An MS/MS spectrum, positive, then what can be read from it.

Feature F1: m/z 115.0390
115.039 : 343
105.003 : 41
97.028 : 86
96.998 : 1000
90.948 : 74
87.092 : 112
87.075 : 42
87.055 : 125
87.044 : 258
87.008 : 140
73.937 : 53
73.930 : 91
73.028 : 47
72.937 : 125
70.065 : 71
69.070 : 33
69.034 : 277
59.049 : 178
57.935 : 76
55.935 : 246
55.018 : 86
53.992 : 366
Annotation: The ion is C5H7O3+. A better scan would help confirm this. Some main peaks are unassigned, so the spectrum may be mixed. Retention time: 2.3 min.

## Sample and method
Sample origin: Homo sapiens
Sample metadata: material: serum (reference material SRM 909c); method: LC-MS/MS positive, data-dependent MS2 setting IE2
Project: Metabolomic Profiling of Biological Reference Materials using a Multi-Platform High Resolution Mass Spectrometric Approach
Keywords: Metabolomics, Biofluid
